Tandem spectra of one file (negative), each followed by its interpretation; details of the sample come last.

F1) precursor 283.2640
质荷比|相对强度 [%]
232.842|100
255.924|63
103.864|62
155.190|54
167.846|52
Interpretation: Ion formula C18H35O2-; adduct and structure open. Much of the strong signal is not assigned to this ion. Observed at 6.9 min. Collision energy 40.

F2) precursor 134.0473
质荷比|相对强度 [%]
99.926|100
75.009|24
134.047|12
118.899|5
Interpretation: Tentative composition C5H4N5-. Much of the strong signal is not assigned to this ion. The spectrum may be mixed. Observed at 7.0 min. Collision energy 40.

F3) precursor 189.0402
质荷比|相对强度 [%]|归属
129.019|100|C5H5O4- (loss of C2H4O2)
99.009|46|C4H3O3- (loss of C3H6O3)
59.014|39|C2H3O2- (loss of C5H6O4)
89.024|24|C3H5O3- (loss of C4H4O3)
73.030|12|C3H5O2- (loss of C4H4O4)
71.014|11|C3H3O2- (loss of C4H6O4)
189.041|6|C7H9O6- precursor
68.998|5|C3HO2- (loss of C4H8O4)
127.076|5|
78.959|5|
98.001|4|
144.865|4|
102.056|4|
58.006|4|
96.994|4|
117.001|3|
Interpretation: Tentative composition C7H9O6-. Another ion of the same compound would help confirm this. Confidence 0.84. The spectrum may be mixed. Observed at 7.0 min. Collision energy 40.

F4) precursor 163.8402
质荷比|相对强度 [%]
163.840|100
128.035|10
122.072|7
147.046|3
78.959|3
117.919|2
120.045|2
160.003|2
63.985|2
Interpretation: No confident formula. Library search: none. Observed at 7.0 min. Collision energy 40.

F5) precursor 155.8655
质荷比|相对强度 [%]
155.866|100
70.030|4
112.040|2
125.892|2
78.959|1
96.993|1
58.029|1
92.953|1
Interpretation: No confident formula. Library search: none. Observed at 7.1 min. Collision energy 40.

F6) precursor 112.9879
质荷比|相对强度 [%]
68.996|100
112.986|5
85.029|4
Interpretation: Ion formula C4HO4-; adduct and structure open. This scan alone may not settle the call. The spectrum may be mixed. Observed at 7.1 min. Collision energy 40.

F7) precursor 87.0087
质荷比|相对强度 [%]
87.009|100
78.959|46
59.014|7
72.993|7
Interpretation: Ion C3H3O3-, likely [M-H]- of C3H4O3; structure open. The spectrum may be mixed. Observed at 7.1 min. Collision energy 40.

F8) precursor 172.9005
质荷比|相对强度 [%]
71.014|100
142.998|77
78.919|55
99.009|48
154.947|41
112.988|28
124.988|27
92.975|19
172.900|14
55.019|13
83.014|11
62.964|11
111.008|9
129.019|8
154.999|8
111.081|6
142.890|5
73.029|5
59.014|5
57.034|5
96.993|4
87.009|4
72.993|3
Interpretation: No confident formula. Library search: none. The spectrum may be mixed. Observed at 7.1 min. Collision energy 40.

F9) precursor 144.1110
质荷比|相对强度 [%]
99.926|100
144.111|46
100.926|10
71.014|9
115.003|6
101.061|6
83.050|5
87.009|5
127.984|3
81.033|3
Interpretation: Tentative composition C8H15O2-. What was isolated is the M+1 isotope of that ion. The spectrum may be mixed. Observed at 7.2 min. Collision energy 40.

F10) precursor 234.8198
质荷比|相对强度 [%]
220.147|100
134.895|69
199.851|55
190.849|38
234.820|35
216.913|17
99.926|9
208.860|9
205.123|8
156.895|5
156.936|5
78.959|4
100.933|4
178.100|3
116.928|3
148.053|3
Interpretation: Likely inorganic or metal-containing ion. Confidence 0.80. The spectrum may be mixed. Observed at 7.2 min. Collision energy 40.

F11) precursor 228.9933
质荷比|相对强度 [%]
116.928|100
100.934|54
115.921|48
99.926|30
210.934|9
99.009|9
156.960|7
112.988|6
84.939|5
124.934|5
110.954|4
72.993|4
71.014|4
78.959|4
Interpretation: Likely inorganic or metal-containing ion. Confidence 0.80. The spectrum may be mixed. Observed at 7.2 min. Collision energy 40.

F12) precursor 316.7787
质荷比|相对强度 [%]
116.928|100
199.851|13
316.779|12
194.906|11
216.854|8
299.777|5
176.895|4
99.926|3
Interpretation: Likely inorganic or metal-containing ion. Confidence 0.80. Observed at 7.2 min. Collision energy 40.

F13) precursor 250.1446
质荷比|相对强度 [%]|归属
250.145|100|C14H20NO3- precursor
178.051|11|C9H8NO3- (loss of C5H12)
166.054|6|
179.058|5|C9H9NO3-•
93.035|2|C6H5O- (loss of C8H15NO2)
232.983|2|
234.114|2|C13H16NO3- (loss of CH4)
115.921|2|
119.156|2|
124.858|2|
Interpretation: Ion C14H20NO3-, likely [M-H]- of C14H21NO3; structure open. Confidence 0.85. Observed at 7.2 min. Collision energy 40.

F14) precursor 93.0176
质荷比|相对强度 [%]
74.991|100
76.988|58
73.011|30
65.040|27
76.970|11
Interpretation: No confident formula. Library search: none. The spectrum may be mixed. Observed at 7.2 min. Collision energy 40.

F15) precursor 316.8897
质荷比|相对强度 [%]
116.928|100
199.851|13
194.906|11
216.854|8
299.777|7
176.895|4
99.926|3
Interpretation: Likely inorganic or metal-containing ion. Confidence 0.80. The spectrum may be mixed. Observed at 7.2 min. Collision energy 40.

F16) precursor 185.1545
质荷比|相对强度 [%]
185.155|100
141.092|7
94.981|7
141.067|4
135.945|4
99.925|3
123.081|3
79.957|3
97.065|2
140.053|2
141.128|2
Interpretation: A weak lead: FA 11:0, C11H22O2, [M-H]-. Observed at 7.3 min. Collision energy 40.

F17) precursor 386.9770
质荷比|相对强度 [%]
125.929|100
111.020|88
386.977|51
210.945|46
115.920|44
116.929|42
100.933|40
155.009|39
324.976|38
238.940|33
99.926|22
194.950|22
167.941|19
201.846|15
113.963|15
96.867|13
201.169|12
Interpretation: Likely inorganic or metal-containing ion. Confidence 0.65. Observed at 7.3 min. Collision energy 40.

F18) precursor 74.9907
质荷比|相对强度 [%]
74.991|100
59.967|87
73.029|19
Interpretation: Ion C2H3OS-, likely [M-H]- of C2H4OS; structure open. Confidence 0.88. The spectrum may be mixed. Observed at 7.3 min. Collision energy 40.
Candidates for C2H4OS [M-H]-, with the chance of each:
Thioacetic acid, CC(=O)S: 43%
other: 57%

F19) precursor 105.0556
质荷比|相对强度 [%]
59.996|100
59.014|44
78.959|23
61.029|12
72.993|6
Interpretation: Tentative composition C4H9O3-. Another ion of the same compound would help confirm this. Much of the strong signal is not assigned to this ion. Observed at 7.3 min. Collision energy 40.

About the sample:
MS platform: Thermo Q Exactive HF-X Orbitrap
Method: data-dependent MS/MS, negative mode
Run type: pooled QC
Sample: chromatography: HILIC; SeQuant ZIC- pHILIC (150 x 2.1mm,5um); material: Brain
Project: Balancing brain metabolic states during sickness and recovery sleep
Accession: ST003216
